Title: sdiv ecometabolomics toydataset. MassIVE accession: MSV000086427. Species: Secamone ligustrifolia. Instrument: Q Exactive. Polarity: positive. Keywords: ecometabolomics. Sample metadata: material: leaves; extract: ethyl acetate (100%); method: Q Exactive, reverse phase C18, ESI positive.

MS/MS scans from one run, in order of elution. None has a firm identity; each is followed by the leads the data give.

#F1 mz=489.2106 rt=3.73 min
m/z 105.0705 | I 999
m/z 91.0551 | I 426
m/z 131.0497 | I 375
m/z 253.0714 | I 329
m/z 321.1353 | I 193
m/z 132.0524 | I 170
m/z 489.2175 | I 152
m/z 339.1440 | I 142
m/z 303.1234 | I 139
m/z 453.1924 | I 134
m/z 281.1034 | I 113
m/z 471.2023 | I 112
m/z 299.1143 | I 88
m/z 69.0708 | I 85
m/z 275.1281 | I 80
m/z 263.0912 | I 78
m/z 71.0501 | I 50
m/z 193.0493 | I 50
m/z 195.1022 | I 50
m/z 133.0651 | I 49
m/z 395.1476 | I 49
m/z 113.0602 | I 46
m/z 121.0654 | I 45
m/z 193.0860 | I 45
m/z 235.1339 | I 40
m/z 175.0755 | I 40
Best ion formula, uncertain: C26H33O9+. This scan alone may not settle the call.
Assigned peaks: m/z 69.0708 C5H9+; m/z 71.0501 C4H7O+; m/z 91.0551 C7H7+; m/z 105.0705 C8H9+; m/z 113.0602 C6H9O2+; m/z 121.0654 C8H9O+; m/z 131.0497 C9H7O+; m/z 133.0651 C9H9O+; m/z 175.0755 C11H11O2+; m/z 193.0860 C11H13O3+; m/z 195.1022 C11H15O3+; m/z 235.1339 C14H19O3+; m/z 253.0714 C12H13O6+; m/z 275.1281 C16H19O4+; m/z 281.1034 C14H17O6+; m/z 299.1143 C14H19O7+; m/z 303.1234 C17H19O5+; m/z 321.1353 C17H21O6+; m/z 339.1440 C17H23O7+; m/z 453.1924 C26H29O7+ (loss of 2 H2O); m/z 471.2023 C26H31O8+ (loss of H2O); m/z 489.2175 precursor

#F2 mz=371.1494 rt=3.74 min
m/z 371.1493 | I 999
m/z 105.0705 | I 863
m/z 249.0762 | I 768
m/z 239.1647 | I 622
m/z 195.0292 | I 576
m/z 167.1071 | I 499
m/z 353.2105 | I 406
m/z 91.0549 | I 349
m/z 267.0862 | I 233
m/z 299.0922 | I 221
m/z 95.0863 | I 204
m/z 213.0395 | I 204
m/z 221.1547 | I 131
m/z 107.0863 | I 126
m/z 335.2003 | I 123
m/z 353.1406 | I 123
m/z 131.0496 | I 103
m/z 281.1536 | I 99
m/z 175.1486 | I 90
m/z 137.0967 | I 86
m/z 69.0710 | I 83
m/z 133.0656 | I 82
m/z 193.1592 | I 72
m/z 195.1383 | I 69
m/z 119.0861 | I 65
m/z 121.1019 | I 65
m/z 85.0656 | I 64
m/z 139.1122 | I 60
Best ion formula, uncertain: C21H23O6+.
Assigned peaks: m/z 69.0710 C5H9+; m/z 85.0656 C5H9O+; m/z 91.0549 C7H7+; m/z 95.0863 C7H11+; m/z 105.0705 C8H9+; m/z 107.0863 C8H11+; m/z 119.0861 C9H11+; m/z 121.1019 C9H13+; m/z 131.0496 C9H7O+; m/z 133.0656 C9H9O+; m/z 137.0967 C9H13O+; m/z 139.1122 C9H15O+; m/z 167.1071 C10H15O2+; m/z 175.1486 C13H19+; m/z 195.0292 C9H7O5+; m/z 213.0395 C9H9O6+; m/z 249.0762 C13H13O5+; m/z 281.1536 C19H21O2+ (loss of C2H2O4); m/z 299.0922 C17H15O5+ (loss of C4H8O); m/z 353.1406 C21H21O5+ (loss of H2O); m/z 371.1493 precursor

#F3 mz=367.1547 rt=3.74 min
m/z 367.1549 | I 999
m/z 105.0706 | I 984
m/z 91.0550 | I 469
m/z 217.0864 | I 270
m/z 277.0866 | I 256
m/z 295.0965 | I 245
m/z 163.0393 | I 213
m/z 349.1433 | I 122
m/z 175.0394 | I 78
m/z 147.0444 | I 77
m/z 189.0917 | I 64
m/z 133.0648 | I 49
Ranked ion formulas (unconfirmed): C22H23O5+ 0.87. Under C22H23O5+: assigned ions: 295.0965 C18H15O4+, 277.0866 C18H13O3+, 217.0864 C13H13O3+, 189.0917 C12H13O2+, 175.0394 C10H7O3+, 163.0393 C9H7O3+, 147.0444 C9H7O2+, 133.0648 C9H9O+, 105.0706 C8H9+, 91.0550 C7H7+.

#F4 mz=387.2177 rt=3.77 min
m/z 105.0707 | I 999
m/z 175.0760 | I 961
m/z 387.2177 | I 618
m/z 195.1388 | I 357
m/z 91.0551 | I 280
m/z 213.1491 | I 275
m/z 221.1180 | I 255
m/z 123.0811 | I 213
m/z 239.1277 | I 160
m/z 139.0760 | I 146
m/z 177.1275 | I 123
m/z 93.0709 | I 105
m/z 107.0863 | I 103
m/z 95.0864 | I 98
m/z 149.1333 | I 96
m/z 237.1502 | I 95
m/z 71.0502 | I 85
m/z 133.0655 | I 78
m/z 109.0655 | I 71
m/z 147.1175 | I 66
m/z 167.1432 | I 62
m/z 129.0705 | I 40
Likely formula C23H30O5 ([M+H]+, ion C23H31O5+).
Assigned peaks: m/z 71.0502 C4H7O+; m/z 91.0551 C7H7+; m/z 93.0709 C7H9+; m/z 95.0864 C7H11+; m/z 105.0707 C8H9+; m/z 107.0863 C8H11+; m/z 109.0655 C7H9O+; m/z 123.0811 C8H11O+; m/z 129.0705 C10H9+; m/z 133.0655 C9H9O+; m/z 139.0760 C8H11O2+; m/z 147.1175 C11H15+; m/z 149.1333 C11H17+; m/z 167.1432 C11H19O+; m/z 175.0760 C11H11O2+; m/z 177.1275 C12H17O+; m/z 195.1388 C12H19O2+; m/z 213.1491 C12H21O3+; m/z 221.1180 C13H17O3+; m/z 237.1502 C14H21O3+; m/z 387.2177 precursor

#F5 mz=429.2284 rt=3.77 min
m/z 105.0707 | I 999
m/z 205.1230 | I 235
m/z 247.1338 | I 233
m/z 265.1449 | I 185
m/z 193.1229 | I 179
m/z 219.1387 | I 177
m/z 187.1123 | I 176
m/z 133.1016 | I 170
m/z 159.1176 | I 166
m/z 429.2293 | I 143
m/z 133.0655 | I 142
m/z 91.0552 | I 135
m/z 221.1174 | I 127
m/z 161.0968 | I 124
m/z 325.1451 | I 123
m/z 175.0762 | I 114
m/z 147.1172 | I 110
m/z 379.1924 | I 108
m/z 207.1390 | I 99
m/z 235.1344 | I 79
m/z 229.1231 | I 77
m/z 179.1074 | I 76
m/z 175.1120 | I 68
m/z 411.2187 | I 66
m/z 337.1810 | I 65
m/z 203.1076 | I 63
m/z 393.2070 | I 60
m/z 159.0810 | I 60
Best ion formula, uncertain: C25H33O6+.
Assigned peaks: m/z 91.0552 C7H7+; m/z 105.0707 C8H9+; m/z 133.0655 C9H9O+; m/z 133.1016 C10H13+; m/z 147.1172 C11H15+; m/z 159.0810 C11H11O+; m/z 159.1176 C12H15+; m/z 161.0968 C11H13O+; m/z 175.0762 C11H11O2+; m/z 175.1120 C12H15O+; m/z 179.1074 C11H15O2+; m/z 187.1123 C13H15O+; m/z 193.1229 C12H17O2+; m/z 203.1076 C13H15O2+; m/z 205.1230 C13H17O2+; m/z 207.1390 C13H19O2+; m/z 219.1387 C14H19O2+; m/z 221.1174 C13H17O3+; m/z 229.1231 C15H17O2+; m/z 235.1344 C14H19O3+; m/z 247.1338 C15H19O3+; m/z 265.1449 C15H21O4+; m/z 325.1451 C20H21O4+; m/z 337.1810 C22H25O3+ (loss of C3H8O3); m/z 379.1924 C24H27O4+ (loss of CH6O2); m/z 393.2070 C25H29O4+ (loss of 2 H2O); m/z 411.2187 C25H31O5+ (loss of H2O); m/z 429.2293 precursor

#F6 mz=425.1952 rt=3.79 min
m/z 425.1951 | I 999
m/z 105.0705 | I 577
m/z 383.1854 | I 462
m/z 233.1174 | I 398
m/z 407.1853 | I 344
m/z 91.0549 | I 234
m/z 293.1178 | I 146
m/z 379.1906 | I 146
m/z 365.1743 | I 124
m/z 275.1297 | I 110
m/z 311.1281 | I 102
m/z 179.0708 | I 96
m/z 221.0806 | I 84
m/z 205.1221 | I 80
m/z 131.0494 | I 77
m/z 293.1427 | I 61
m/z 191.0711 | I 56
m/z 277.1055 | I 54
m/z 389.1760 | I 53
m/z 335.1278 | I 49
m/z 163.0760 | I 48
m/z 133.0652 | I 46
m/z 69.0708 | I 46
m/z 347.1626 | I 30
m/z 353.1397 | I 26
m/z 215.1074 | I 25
Likely formula C25H28O6 ([M+H]+, ion C25H29O6+).
Assigned peaks: m/z 69.0708 C5H9+; m/z 91.0549 C7H7+; m/z 105.0705 C8H9+; m/z 131.0494 C9H7O+; m/z 133.0652 C9H9O+; m/z 163.0760 C10H11O2+; m/z 179.0708 C10H11O3+; m/z 191.0711 C11H11O3+; m/z 205.1221 C13H17O2+; m/z 215.1074 C14H15O2+; m/z 233.1174 C14H17O3+; m/z 275.1297 C16H19O4+; m/z 293.1178 C19H17O3+; m/z 311.1281 C19H19O4+; m/z 335.1278 C21H19O4+ (loss of C4H10O2); m/z 353.1397 C21H21O5+ (loss of C4H8O); m/z 379.1906 C24H27O4+ (loss of CH2O2); m/z 383.1854 C23H27O5+ (loss of C2H2O); m/z 389.1760 C25H25O4+ (loss of 2 H2O); m/z 407.1853 C25H27O5+ (loss of H2O); m/z 425.1951 precursor

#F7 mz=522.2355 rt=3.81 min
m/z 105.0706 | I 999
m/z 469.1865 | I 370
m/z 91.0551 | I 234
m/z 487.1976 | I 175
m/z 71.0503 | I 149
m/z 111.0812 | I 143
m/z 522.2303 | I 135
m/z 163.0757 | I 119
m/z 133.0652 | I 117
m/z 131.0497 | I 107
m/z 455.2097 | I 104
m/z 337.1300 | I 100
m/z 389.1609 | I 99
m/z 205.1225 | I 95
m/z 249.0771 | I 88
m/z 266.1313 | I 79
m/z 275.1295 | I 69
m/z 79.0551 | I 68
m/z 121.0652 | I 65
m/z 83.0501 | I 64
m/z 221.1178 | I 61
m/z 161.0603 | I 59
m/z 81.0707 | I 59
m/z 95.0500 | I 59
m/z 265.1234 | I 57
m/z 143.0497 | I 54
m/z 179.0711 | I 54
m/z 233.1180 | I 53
Small ions: 121.0652 C8H9O+, 111.0812 C7H11O+, 105.0706 C8H9+, 95.0500 C6H7O+, 91.0551 C7H7+, 83.0501 C5H7O+, 81.0707 C6H9+, 79.0551 C6H7+. Ranked ion formulas (unconfirmed): C26H36NO10+ 0.16.

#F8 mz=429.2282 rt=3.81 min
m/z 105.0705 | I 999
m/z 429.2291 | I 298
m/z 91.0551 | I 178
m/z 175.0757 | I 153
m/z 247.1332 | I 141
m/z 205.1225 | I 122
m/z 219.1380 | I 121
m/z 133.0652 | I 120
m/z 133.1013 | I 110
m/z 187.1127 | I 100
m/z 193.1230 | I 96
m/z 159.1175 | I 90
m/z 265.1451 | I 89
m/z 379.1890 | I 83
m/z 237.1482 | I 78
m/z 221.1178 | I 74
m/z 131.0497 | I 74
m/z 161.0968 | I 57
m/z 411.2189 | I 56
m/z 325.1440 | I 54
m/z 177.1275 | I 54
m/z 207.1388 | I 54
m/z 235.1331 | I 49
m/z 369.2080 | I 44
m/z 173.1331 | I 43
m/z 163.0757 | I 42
Best ion formula, uncertain: C25H33O6+.
Assigned peaks: m/z 91.0551 C7H7+; m/z 105.0705 C8H9+; m/z 131.0497 C9H7O+; m/z 133.0652 C9H9O+; m/z 133.1013 C10H13+; m/z 159.1175 C12H15+; m/z 161.0968 C11H13O+; m/z 163.0757 C10H11O2+; m/z 173.1331 C13H17+; m/z 175.0757 C11H11O2+; m/z 177.1275 C12H17O+; m/z 187.1127 C13H15O+; m/z 193.1230 C12H17O2+; m/z 205.1225 C13H17O2+; m/z 207.1388 C13H19O2+; m/z 219.1380 C14H19O2+; m/z 221.1178 C13H17O3+; m/z 235.1331 C14H19O3+; m/z 247.1332 C15H19O3+; m/z 265.1451 C15H21O4+; m/z 325.1440 C20H21O4+; m/z 369.2080 C23H29O4+ (loss of C2H4O2); m/z 411.2189 C25H31O5+ (loss of H2O); m/z 429.2291 precursor

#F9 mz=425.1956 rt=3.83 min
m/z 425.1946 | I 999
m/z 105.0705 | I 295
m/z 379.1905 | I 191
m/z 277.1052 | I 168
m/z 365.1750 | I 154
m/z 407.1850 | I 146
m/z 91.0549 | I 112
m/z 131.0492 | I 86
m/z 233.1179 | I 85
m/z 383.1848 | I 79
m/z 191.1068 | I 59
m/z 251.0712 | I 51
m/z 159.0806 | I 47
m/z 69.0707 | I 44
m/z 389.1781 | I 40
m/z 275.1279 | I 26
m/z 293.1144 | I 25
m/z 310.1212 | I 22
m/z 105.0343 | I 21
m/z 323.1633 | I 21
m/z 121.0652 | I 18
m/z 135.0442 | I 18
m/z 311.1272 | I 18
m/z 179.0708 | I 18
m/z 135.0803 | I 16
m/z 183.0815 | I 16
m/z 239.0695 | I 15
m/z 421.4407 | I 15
Losses from the precursor: CH2O2 to 379.1905, C2H4O2 to 365.1750. Small ions: 121.0652 C8H9O+, 105.0705 C8H9+, 91.0549 C7H7+, 69.0707 C5H9+. Ranked ion formulas (unconfirmed): C17H33N2O8S+ 0.12.

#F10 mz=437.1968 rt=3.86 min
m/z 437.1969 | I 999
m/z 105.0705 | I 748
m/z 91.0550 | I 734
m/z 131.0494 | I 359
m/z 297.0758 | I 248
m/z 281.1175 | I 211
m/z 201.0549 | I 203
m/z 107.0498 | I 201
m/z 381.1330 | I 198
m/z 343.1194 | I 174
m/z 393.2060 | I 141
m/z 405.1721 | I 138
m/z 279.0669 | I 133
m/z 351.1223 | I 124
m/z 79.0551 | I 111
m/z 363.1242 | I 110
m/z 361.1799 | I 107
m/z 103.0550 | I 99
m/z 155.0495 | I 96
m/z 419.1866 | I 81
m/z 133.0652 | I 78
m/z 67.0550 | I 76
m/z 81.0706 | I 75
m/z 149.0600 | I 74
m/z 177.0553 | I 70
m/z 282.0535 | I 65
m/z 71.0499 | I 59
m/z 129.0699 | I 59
Best ion formula, uncertain: C26H29O6+.
Assigned peaks: m/z 67.0550 C5H7+; m/z 71.0499 C4H7O+; m/z 79.0551 C6H7+; m/z 81.0706 C6H9+; m/z 91.0550 C7H7+; m/z 103.0550 C8H7+; m/z 105.0705 C8H9+; m/z 107.0498 C7H7O+; m/z 129.0699 C10H9+; m/z 131.0494 C9H7O+; m/z 133.0652 C9H9O+; m/z 149.0600 C9H9O2+; m/z 155.0495 C11H7O+; m/z 177.0553 C10H9O3+; m/z 201.0549 C12H9O3+; m/z 279.0669 C17H11O4+; m/z 281.1175 C18H17O3+; m/z 297.0758 C17H13O5+; m/z 343.1194 C19H19O6+ (loss of C7H10); m/z 361.1799 C24H25O3+ (loss of C2H4O3); m/z 363.1242 C22H19O5+ (loss of C4H10O); m/z 393.2060 C25H29O4+ (loss of CO2); m/z 405.1721 C25H25O5+ (loss of CH4O); m/z 419.1866 C26H27O5+ (loss of H2O); m/z 437.1969 precursor

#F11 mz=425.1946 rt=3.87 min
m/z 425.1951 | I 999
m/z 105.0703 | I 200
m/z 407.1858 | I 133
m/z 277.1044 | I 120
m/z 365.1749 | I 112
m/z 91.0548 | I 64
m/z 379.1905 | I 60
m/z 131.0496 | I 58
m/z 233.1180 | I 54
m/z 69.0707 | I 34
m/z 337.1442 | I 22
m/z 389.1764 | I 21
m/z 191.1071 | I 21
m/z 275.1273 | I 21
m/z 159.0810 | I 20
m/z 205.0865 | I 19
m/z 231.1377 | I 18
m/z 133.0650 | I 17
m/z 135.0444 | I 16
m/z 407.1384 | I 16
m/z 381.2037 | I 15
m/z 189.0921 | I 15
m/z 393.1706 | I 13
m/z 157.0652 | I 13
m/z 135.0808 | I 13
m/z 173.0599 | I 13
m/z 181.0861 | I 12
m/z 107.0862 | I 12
Likely formula C25H28O6 ([M+H]+, ion C25H29O6+).
Assigned peaks: m/z 69.0707 C5H9+; m/z 91.0548 C7H7+; m/z 105.0703 C8H9+; m/z 107.0862 C8H11+; m/z 131.0496 C9H7O+; m/z 133.0650 C9H9O+; m/z 135.0444 C8H7O2+; m/z 135.0808 C9H11O+; m/z 157.0652 C11H9O+; m/z 159.0810 C11H11O+; m/z 173.0599 C11H9O2+; m/z 181.0861 C10H13O3+; m/z 189.0921 C12H13O2+; m/z 191.1071 C12H15O2+; m/z 205.0865 C12H13O3+; m/z 233.1180 C14H17O3+; m/z 337.1442 C21H21O4+ (loss of C4H8O2); m/z 365.1749 C23H25O4+ (loss of C2H4O2); m/z 379.1905 C24H27O4+ (loss of CH2O2); m/z 389.1764 C25H25O4+ (loss of 2 H2O); m/z 393.1706 C24H25O5+ (loss of CH4O); m/z 407.1858 C25H27O5+ (loss of H2O); m/z 425.1951 precursor

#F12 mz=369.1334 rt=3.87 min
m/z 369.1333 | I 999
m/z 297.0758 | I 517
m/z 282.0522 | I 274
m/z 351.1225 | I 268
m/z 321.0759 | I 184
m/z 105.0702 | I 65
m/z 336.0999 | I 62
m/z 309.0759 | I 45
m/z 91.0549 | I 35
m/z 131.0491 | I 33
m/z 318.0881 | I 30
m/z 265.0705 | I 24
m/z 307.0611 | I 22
Likely formula C21H20O6 ([M+H]+, ion C21H21O6+).
Assigned peaks: m/z 91.0549 C7H7+; m/z 105.0702 C8H9+; m/z 131.0491 C9H7O+; m/z 297.0758 C17H13O5+ (loss of C4H8O); m/z 307.0611 C18H11O5+ (loss of C3H10O); m/z 309.0759 C18H13O5+ (loss of C3H8O); m/z 321.0759 C19H13O5+ (loss of C2H8O); m/z 336.0999 C20H16O5+•; m/z 369.1333 precursor

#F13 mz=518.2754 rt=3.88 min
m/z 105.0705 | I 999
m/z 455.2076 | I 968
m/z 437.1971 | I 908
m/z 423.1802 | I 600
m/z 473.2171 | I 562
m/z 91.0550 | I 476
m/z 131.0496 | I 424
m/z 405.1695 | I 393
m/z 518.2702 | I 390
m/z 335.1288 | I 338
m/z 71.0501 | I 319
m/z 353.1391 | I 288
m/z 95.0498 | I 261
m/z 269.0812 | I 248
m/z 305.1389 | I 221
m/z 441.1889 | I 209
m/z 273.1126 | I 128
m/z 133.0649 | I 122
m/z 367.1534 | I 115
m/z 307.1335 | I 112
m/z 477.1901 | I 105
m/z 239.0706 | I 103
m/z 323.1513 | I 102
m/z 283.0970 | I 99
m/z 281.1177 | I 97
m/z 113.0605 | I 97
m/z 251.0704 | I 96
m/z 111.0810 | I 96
Best ion formula, uncertain: C28H40NO8+.
Assigned peaks: m/z 71.0501 C4H7O+; m/z 91.0550 C7H7+; m/z 95.0498 C6H7O+; m/z 105.0705 C8H9+; m/z 111.0810 C7H11O+; m/z 113.0605 C6H9O2+; m/z 131.0496 C9H7O+; m/z 133.0649 C9H9O+; m/z 239.0706 C15H11O3+; m/z 251.0704 C16H11O3+; m/z 269.0812 C16H13O4+; m/z 273.1126 C16H17O4+; m/z 281.1177 C18H17O3+; m/z 283.0970 C17H15O4+; m/z 305.1389 C17H21O5+; m/z 323.1513 C17H23O6+; m/z 423.1802 C25H27O6+ (loss of C3H13NO2); m/z 437.1971 C26H29O6+ (loss of C2H11NO2); m/z 455.2076 C26H31O7+ (loss of C2H9NO); m/z 473.2171 C26H33O8+ (loss of C2H7N)

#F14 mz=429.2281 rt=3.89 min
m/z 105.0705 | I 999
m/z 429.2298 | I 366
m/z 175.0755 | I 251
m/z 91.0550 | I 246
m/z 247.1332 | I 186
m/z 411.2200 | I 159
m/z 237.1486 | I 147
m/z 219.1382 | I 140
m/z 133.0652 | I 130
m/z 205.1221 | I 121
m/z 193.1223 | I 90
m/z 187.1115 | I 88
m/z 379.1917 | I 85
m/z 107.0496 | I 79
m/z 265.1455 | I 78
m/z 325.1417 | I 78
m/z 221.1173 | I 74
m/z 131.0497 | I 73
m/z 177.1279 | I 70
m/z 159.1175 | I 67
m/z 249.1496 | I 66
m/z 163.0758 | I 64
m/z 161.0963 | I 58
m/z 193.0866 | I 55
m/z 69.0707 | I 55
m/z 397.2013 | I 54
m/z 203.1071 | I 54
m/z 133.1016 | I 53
Best ion formula, uncertain: C25H33O6+.
Assigned peaks: m/z 69.0707 C5H9+; m/z 91.0550 C7H7+; m/z 105.0705 C8H9+; m/z 107.0496 C7H7O+; m/z 131.0497 C9H7O+; m/z 133.0652 C9H9O+; m/z 133.1016 C10H13+; m/z 159.1175 C12H15+; m/z 161.0963 C11H13O+; m/z 163.0758 C10H11O2+; m/z 175.0755 C11H11O2+; m/z 177.1279 C12H17O+; m/z 187.1115 C13H15O+; m/z 193.0866 C11H13O3+; m/z 193.1223 C12H17O2+; m/z 203.1071 C13H15O2+; m/z 205.1221 C13H17O2+; m/z 219.1382 C14H19O2+; m/z 221.1173 C13H17O3+; m/z 237.1486 C14H21O3+; m/z 247.1332 C15H19O3+; m/z 249.1496 C15H21O3+; m/z 265.1455 C15H21O4+; m/z 379.1917 C24H27O4+ (loss of CH6O2); m/z 397.2013 C24H29O5+ (loss of CH4O); m/z 411.2200 C25H31O5+ (loss of H2O); m/z 429.2298 precursor

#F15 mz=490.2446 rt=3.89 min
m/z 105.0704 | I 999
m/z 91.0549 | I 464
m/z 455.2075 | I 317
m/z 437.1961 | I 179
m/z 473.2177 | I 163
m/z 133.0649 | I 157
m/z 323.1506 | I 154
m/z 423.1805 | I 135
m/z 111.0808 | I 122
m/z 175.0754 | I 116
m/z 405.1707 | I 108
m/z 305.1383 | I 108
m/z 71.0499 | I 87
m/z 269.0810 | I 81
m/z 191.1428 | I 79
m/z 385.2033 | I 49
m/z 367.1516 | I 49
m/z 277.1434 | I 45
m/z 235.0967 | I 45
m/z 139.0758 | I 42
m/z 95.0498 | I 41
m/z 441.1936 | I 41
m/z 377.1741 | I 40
Best ion formula, uncertain: C26H36NO8+.
Assigned peaks: m/z 71.0499 C4H7O+; m/z 91.0549 C7H7+; m/z 95.0498 C6H7O+; m/z 105.0704 C8H9+; m/z 111.0808 C7H11O+; m/z 133.0649 C9H9O+; m/z 139.0758 C8H11O2+; m/z 175.0754 C11H11O2+; m/z 235.0967 C13H15O4+; m/z 269.0810 C16H13O4+; m/z 277.1434 C16H21O4+; m/z 323.1506 C17H23O6+; m/z 385.2033 C23H29O5+; m/z 405.1707 C25H25O5+ (loss of CH11NO3); m/z 423.1805 C25H27O6+ (loss of CH9NO2); m/z 437.1961 C26H29O6+ (loss of 2 H2O + NH3); m/z 441.1936 C25H29O7+ (loss of CH7NO); m/z 455.2075 C26H31O7+ (loss of H2O + NH3); m/z 473.2177 C26H33O8+ (loss of NH3)
